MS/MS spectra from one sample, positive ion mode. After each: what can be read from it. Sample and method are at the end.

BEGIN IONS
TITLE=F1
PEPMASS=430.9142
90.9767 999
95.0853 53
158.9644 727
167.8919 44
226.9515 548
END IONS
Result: Likely salt cluster ion: C6H6O12Na7+. (p = 0.84). tR 460 s.

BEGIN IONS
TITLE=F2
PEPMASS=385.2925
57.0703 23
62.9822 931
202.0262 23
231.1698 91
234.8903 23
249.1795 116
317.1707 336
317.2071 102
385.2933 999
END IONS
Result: The ion is C20H42NaO5+. Another ion of the same compound would help confirm this. Some main peaks are unassigned, so the spectrum may be mixed. tR 431 s.

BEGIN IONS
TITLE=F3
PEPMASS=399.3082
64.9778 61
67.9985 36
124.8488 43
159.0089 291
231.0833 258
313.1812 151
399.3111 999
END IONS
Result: The ion is C21H44NaO5+. Another ion of the same compound would help confirm this. tR 428 s.

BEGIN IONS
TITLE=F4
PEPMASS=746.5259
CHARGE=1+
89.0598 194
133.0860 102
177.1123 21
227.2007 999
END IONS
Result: Likely CCCCCCCCCCCC(=O)OCCOCCOCCOCCOCCOCCOCCOCCOCCOCCOCCOCCO or a close isomer (C36H72O14, [M+NH4]+). Class: Fatty Acyls. (p = 0.70). tR 402 s.
Chance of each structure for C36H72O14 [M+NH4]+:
- CCCCCCCCCCCC(=O)OCCOCCOCCOCCOCCOCCOCCOCCOCCOCCOCCOCCO, p=0.70
- something else, p=0.30

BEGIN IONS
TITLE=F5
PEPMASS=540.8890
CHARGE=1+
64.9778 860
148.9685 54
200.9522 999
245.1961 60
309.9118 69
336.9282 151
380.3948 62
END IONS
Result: Reads as inorganic or metal-containing ion. (p = 0.80). tR 505 s.

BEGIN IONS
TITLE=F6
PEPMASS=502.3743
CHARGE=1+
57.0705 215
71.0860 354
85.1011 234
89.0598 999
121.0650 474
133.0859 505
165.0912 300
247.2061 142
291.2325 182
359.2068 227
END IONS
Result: Tentatively CCCCCCCCCc1ccc(OCCOCCOCCOCCOCCOCCO)cc1 or a related isomer (C27H48O7, [M+NH4]+). Class: Benzene and substituted derivatives. (p = 0.51). tR 415 s.
Chance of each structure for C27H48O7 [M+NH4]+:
- CCCCCCC(C)(C)c1ccc(OCCOCCOCCOCCOCCOCCO)cc1, p=0.21
- CCCCCCCCCc1ccc(OCCOCCOCCOCCOCCOCCO)cc1, p=0.14
- something else, p=0.65

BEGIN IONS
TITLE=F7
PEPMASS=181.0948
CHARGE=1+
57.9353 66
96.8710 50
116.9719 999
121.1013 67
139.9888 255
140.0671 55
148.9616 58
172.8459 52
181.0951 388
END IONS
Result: Tentative composition C7H14N2NaO2+. The call may need more than this one scan. Some main peaks are unassigned, so the spectrum may be mixed. tR 461 s.

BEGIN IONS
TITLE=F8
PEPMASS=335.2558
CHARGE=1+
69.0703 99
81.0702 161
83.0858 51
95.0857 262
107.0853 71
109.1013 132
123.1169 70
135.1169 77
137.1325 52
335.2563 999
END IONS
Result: Tentative composition C19H36NaO3+. (p = 0.64). tR 408 s.

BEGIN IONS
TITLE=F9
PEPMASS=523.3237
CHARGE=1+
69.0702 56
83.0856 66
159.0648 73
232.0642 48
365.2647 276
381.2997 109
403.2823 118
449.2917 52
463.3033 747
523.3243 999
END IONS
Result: Losses from the precursor: C2H4O2 to 463.3033. Tentatively 2,3-diacetyloxypropyl 12-acetyloxyoctadecanoate, CCCCCCC(CCCCCCCCCCC(=O)OCC(COC(C)=O)OC(C)=O)OC(C)=O or a related isomer (C27H48O8, [M+Na]+). (p = 0.51). tR 514 s.
Chance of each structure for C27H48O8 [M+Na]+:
- 2,3-diacetyloxypropyl 12-acetyloxyoctadecanoate, CCCCCCC(CCCCCCCCCCC(=O)OCC(COC(C)=O)OC(C)=O)OC(C)=O, p=0.37
- 1,3-diacetyloxypropan-2-yl 12-acetyloxyoctadecanoate, CCCCCCC(CCCCCCCCCCC(=O)OC(COC(C)=O)COC(C)=O)OC(C)=O, p=0.07
- CCCCCCCC(CCCCCCCCCC(=O)OCC(COC(C)=O)OC(C)=O)OC(C)=O, p=0.06
- 2,3-diacetyloxypropyl 3-acetyloxyoctadecanoate, CCCCCCCCCCCCCCCC(CC(=O)OCC(COC(C)=O)OC(C)=O)OC(C)=O, p=0.03
- something else, p=0.47

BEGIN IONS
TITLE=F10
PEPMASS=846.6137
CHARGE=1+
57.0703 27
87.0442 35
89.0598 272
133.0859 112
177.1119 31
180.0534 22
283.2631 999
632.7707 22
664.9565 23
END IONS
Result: Likely CCCCCCCCCCCCCCCC(=O)OCCOCCOCCOCCOCCOCCOCCOCCOCCOCCOCCOCCOCCO or a close isomer (C42H84O15, [M+NH4]+). Class: Fatty Acyls. (p = 0.73). tR 482 s.
Chance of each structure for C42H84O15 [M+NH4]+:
- CCCCCCCCCCCCCCCC(=O)OCCOCCOCCOCCOCCOCCOCCOCCOCCOCCOCCOCCOCCO, p=0.73
- something else, p=0.27

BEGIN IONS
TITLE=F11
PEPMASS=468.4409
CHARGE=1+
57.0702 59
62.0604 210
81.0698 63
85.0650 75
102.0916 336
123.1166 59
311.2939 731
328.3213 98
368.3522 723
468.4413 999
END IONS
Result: Likely CCCCCCCCCCCCCCCCCC(=O)OCCN1C(C)(C)CC(O)CC1(C)C or a close isomer (C29H57NO3, [M+H]+). (p = 0.71). tR 488 s.
Chance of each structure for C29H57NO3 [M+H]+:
- CCCCCCCCCCCCCCCCCC(=O)OCCN1C(C)(C)CC(O)CC1(C)C, p=0.71
- something else, p=0.29

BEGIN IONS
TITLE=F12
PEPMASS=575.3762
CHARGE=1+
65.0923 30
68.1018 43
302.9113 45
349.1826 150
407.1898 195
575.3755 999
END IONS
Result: C28H56NaO10+; most likely C28H56O10 as [M+Na]+. No structure assigned. Another ion of the same compound would help confirm this. (p = 0.78). tR 422 s.

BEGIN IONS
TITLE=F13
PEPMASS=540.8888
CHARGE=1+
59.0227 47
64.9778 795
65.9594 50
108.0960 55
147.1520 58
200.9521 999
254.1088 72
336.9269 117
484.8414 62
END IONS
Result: Reads as inorganic or metal-containing ion. (p = 0.80). tR 528 s.

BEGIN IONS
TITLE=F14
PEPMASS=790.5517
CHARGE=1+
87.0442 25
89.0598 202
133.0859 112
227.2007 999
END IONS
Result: Likely CCCCCCCCCCCC(=O)OCCOCCOCCOCCOCCOCCOCCOCCOCCOCCOCCOCCOCCO or a close isomer (C38H76O15, [M+NH4]+). (p = 0.72). tR 401 s.
Chance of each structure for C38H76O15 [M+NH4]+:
- CCCCCCCCCCCC(=O)OCCOCCOCCOCCOCCOCCOCCOCCOCCOCCOCCOCCOCCO, p=0.72
- something else, p=0.28

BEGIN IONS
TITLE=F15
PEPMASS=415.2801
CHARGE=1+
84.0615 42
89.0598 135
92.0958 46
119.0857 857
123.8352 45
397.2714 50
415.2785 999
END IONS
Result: Fragments with one fitting formula: 119.0857 C9H11+, 89.0598 C4H9O2+. Ranked ion formulas (unconfirmed): C21H39N2O6+ 0.82; C24H40NaO4+ 0.17. If right, neutral C21H38N2O6, [M+H]+. tR 476 s.

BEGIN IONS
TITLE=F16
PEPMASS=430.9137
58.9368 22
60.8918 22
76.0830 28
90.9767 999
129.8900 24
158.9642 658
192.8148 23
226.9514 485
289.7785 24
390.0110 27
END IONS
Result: Likely salt cluster ion: C6H6O12Na7+. (p = 0.84). tR 505 s.

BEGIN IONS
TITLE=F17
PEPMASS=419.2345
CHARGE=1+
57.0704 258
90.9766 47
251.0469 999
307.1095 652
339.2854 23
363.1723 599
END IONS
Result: Losses from the precursor: C4H8 to 363.1723. Tentatively CC(C)(C)c1ccc(OP(=O)(O)Oc2ccccc2C(C)(C)C)c(C(C)(C)C)c1 or a related isomer (C24H35O4P, [M+H]+). (p = 0.51). tR 454 s.
Chance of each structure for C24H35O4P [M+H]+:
- CC(C)(C)c1ccc(OP(=O)(O)Oc2ccccc2C(C)(C)C)c(C(C)(C)C)c1, p=0.22
- CC(C)(C)c1ccc(OP(=O)(O)Oc2ccc(C(C)(C)C)cc2C(C)(C)C)cc1 (in silico), p=0.05
- something else, p=0.73

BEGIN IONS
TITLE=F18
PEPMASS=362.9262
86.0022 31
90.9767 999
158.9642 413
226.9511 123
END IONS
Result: Likely salt cluster ion: C5H5O10Na6+. (p = 0.94). tR 536 s.

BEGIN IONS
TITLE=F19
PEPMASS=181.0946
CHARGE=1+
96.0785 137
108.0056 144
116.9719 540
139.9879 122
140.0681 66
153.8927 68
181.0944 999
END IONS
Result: Tentative composition C7H14N2NaO2+. tR 529 s.

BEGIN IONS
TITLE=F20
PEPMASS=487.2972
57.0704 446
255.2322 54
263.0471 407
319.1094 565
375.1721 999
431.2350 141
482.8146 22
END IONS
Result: Losses from the precursor: C4H8 to 431.2350. [M+H]+ of C29H43O4P; best candidate, uncertain: CC(C)(C)c1cc2c(c(C(C)(C)C)c1)OP(=O)(O)Oc1c(cc(C(C)(C)C)cc1C(C)(C)C)C2. (p = 0.53). tR 439 s.
Chance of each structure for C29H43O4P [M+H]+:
- CC(C)(C)c1cc2c(c(C(C)(C)C)c1)OP(=O)(O)Oc1c(cc(C(C)(C)C)cc1C(C)(C)C)C2, p=0.53
- CC(C)(C)c1ccc2c(C(C)(C)C)c1Cc1c(C(C)(C)C)ccc(c1C(C)(C)C)OP(=O)(O)O2, p=0.04
- COP1(=O)Oc2c(cc(C(C)(C)C)cc2C(C)(C)C)-c2cc(C(C)(C)C)cc(C(C)(C)C)c2O1, p=0.04
- CC(C)(C)c1cc2c(c(C(C)(C)C)c1)Cc1c(cc(C(C)(C)C)cc1C(C)(C)C)OP(=O)(O)O2, p=0.04
- something else, p=0.35

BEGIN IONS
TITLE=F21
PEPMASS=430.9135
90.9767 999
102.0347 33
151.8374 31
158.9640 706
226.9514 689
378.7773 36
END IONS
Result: Likely salt cluster ion: C6H6O12Na7+. (p = 0.84). tR 483 s.

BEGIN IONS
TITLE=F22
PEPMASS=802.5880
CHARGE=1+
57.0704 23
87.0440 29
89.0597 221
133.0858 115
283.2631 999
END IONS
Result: Likely CCCCCCCCCCCCCCCC(=O)OCCOCCOCCOCCOCCOCCOCCOCCOCCOCCOCCOCCO or a close isomer (C40H80O14, [M+NH4]+). (p = 0.72). tR 484 s.
Chance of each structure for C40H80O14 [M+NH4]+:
- CCCCCCCCCCCCCCCC(=O)OCCOCCOCCOCCOCCOCCOCCOCCOCCOCCOCCOCCO, p=0.72
- something else, p=0.28

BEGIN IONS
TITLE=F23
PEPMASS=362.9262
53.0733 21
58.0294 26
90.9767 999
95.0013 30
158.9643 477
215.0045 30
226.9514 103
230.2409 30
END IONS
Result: Likely salt cluster ion: C5H5O10Na6+. (p = 0.94). tR 490 s.

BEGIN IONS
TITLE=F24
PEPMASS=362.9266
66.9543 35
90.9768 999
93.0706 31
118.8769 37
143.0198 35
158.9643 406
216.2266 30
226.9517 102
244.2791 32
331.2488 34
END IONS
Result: Likely salt cluster ion: C5H5O10Na6+. (p = 0.94). tR 467 s.

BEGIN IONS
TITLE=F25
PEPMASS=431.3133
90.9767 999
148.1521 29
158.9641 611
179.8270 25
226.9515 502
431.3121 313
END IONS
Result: The ion is C25H44NaO4+. Another ion of the same compound would help confirm this. Some main peaks are unassigned, so the spectrum may be mixed. tR 514 s.

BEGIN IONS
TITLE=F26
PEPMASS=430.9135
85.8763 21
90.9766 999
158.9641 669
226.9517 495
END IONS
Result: Likely salt cluster ion: C6H6O12Na7+. (p = 0.84). tR 527 s.

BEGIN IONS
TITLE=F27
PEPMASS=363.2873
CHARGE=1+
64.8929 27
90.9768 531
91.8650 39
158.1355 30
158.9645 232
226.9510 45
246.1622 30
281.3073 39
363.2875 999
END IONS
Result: The ion is C21H40NaO3+. Another ion of the same compound would help confirm this. tR 444 s.

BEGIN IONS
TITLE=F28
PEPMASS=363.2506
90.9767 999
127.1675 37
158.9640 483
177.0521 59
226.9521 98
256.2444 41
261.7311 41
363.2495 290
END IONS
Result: The ion is C20H36NaO4+. Some main peaks are unassigned, so the spectrum may be mixed. tR 494 s.

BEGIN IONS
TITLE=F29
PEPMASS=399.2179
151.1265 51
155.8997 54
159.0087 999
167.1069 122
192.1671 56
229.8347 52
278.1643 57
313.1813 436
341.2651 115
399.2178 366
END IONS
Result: Tentative composition C19H36NaO5S+. This scan alone may not settle the call. (p = 0.69). tR 430 s.

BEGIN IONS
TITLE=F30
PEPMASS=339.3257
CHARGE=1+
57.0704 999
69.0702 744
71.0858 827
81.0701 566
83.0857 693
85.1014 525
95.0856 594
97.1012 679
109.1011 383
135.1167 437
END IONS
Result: Tentatively 8-hydroxydocosanoic acid, CCCCCCCCCCCCCCC(O)CCCCCCC(=O)O or a related isomer (C22H44O3, [M+H-H2O]+). (p = 0.51). tR 497 s.

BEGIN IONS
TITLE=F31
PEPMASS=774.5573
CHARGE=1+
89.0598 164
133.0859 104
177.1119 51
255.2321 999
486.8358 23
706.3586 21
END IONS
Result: Likely CCCCCCCCCCCCCC(=O)OCCOCCOCCOCCOCCOCCOCCOCCOCCOCCOCCOCCO or a close isomer (C38H76O14, [M+NH4]+). (p = 0.70). tR 444 s.
Chance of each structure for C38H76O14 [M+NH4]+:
- CCCCCCCCCCCCCC(=O)OCCOCCOCCOCCOCCOCCOCCOCCOCCOCCOCCOCCO, p=0.70
- something else, p=0.30

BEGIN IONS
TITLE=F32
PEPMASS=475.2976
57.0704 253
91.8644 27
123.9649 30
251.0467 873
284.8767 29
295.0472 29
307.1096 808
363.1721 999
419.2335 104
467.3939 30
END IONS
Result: Losses from the precursor: C4H8 to 419.2335. [M+H]+ of C28H43O4P; best candidate, uncertain: bis(2,4-ditert-butylphenyl) hydrogen phosphate, CC(C)(C)c1ccc(OP(=O)(O)Oc2ccc(C(C)(C)C)cc2C(C)(C)C)c(C(C)(C)C)c1. (p = 0.58). tR 449 s.
Chance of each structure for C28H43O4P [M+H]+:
- bis(2,4-ditert-butylphenyl) hydrogen phosphate, CC(C)(C)c1ccc(OP(=O)(O)Oc2ccc(C(C)(C)C)cc2C(C)(C)C)c(C(C)(C)C)c1, p=0.58
- something else, p=0.42

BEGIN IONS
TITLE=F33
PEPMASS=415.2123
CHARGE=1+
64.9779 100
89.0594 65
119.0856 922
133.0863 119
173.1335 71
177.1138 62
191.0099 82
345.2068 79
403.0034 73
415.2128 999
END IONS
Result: [M+H-H2O]+ of C24H32O7; best candidate, uncertain: Schizandrin, COc1cc2c(c(OC)c1OC)-c1c(cc(OC)c(OC)c1OC)CC(C)(O)C(C)C2. (p = 0.53). tR 458 s.
Chance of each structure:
- Schizandrin, COc1cc2c(c(OC)c1OC)-c1c(cc(OC)c(OC)c1OC)CC(C)(O)C(C)C2 as [M+H-H2O]+, p=0.53
- Dimethyldibenzylidene sorbitol, Cc1ccc(C2OC3COC(c4ccc(C)c(C)c4)OC3C(C(O)CO)O2)cc1C as [M+H]+, p=0.05
- something else, p=0.42

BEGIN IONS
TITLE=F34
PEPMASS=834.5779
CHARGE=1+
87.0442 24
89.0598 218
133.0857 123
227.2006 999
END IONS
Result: Likely CCCCCCCCCCCC(=O)OCCOCCOCCOCCOCCOCCOCCOCCOCCOCCOCCOCCOCCOCCO or a close isomer (C40H80O16, [M+NH4]+). (p = 0.74). tR 400 s.
Chance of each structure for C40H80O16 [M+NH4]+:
- CCCCCCCCCCCC(=O)OCCOCCOCCOCCOCCOCCOCCOCCOCCOCCOCCOCCOCCOCCO, p=0.74
- something else, p=0.26

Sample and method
Source given for the study: environmental samples
Acquired on: Q Exactive
Run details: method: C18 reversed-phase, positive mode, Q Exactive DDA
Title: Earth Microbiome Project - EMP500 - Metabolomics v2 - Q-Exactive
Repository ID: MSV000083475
